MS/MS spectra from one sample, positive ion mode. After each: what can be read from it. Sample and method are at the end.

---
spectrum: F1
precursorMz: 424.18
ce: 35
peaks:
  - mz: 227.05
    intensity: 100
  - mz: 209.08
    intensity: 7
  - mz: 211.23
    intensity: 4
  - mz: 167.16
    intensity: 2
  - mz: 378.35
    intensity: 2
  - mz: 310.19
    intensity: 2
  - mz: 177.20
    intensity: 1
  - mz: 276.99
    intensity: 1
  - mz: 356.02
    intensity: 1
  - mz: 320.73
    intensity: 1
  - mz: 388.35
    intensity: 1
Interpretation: Ion formula probably C17H30NO11+. The call may need more than this one scan. RT 13.6 min.

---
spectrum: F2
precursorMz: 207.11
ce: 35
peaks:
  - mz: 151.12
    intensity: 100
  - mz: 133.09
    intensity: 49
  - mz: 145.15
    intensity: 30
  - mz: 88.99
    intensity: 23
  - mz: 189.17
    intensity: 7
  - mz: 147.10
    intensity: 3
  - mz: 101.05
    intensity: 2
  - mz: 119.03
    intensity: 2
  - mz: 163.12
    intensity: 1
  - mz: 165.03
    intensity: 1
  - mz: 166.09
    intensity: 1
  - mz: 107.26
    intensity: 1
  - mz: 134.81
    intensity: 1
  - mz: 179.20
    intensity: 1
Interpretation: Ion formula probably C11H15N2O2+. The call may need more than this one scan. RT 14.7 min.

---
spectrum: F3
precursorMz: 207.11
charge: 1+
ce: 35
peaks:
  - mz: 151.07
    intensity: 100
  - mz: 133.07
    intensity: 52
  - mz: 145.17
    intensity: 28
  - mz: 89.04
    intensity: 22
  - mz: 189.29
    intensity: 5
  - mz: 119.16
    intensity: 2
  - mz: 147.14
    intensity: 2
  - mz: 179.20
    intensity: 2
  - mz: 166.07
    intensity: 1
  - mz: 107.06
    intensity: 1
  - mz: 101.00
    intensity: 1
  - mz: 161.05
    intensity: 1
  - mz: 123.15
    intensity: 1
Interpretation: Ion formula probably C11H15N2O2+. The call may need more than this one scan. RT 14.8 min.

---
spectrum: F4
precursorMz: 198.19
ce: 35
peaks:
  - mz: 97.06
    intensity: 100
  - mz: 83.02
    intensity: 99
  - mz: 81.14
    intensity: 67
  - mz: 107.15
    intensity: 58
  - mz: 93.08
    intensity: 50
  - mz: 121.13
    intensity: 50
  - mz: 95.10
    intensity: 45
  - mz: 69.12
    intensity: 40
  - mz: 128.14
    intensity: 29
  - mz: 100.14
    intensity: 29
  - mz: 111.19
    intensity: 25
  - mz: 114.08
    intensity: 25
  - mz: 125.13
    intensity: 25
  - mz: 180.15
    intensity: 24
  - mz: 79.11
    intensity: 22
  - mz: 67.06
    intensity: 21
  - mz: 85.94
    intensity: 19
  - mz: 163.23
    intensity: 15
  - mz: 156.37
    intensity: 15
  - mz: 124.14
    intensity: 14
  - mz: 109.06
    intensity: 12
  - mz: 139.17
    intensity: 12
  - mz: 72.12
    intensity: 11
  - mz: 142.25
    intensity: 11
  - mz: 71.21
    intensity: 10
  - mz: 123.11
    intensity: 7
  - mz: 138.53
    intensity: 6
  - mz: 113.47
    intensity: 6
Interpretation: Ion formula probably C12H24NO+. The call may need more than this one scan. RT 15.1 min.

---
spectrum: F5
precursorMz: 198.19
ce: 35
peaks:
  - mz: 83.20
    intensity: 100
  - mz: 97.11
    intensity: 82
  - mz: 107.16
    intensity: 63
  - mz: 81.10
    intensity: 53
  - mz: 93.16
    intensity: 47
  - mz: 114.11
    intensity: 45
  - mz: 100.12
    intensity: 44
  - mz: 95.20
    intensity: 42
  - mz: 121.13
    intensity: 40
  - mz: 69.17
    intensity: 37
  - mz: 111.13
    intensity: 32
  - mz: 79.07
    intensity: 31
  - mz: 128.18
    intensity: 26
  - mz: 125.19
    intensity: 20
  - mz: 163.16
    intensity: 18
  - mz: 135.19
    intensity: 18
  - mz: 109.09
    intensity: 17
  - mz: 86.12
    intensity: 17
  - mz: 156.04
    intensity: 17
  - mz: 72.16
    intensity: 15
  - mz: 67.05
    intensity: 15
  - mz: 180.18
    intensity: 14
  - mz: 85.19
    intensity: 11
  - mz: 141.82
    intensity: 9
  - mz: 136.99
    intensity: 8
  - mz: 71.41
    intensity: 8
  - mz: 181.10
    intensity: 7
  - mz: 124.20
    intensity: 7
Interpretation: Ion formula probably C12H24NO+. The call may need more than this one scan. RT 17.8 min.

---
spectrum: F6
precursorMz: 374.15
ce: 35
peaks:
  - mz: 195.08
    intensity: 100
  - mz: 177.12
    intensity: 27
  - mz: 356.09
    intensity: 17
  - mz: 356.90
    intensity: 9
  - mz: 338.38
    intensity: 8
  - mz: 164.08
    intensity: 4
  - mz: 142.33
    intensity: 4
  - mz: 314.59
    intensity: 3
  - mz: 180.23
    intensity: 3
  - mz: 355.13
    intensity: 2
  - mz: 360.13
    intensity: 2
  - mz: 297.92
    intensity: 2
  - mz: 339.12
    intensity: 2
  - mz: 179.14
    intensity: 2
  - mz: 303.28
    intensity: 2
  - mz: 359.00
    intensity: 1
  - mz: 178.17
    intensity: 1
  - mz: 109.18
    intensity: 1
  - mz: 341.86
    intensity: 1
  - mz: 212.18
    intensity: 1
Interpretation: Ion formula probably C16H24NO9+. The call may need more than this one scan. Estimated probability 0.55. RT 19.8 min.
Chance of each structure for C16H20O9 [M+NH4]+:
  O=C(O)CC(=O)OCC1OC(OCc2ccccc2)C(O)C(O)C1O: 0.26
  other: 0.74

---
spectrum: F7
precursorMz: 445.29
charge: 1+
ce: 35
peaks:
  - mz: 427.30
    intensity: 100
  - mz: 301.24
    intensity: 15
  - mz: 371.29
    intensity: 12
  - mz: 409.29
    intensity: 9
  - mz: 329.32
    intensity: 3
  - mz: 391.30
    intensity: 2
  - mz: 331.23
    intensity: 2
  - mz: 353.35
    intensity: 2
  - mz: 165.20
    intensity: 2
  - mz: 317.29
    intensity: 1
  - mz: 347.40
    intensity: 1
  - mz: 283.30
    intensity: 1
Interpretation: Ion formula probably C27H41O5+. The call may need more than this one scan. RT 22.0 min.

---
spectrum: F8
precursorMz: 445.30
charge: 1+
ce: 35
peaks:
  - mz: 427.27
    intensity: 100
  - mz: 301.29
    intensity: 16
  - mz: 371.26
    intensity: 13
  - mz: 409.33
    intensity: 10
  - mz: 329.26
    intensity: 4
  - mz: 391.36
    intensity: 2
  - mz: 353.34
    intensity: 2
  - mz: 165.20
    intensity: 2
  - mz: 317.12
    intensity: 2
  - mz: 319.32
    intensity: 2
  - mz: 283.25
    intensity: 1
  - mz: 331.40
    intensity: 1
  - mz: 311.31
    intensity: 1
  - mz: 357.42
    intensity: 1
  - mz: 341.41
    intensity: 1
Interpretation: Ion formula probably C27H41O5+. The call may need more than this one scan. RT 22.1 min.

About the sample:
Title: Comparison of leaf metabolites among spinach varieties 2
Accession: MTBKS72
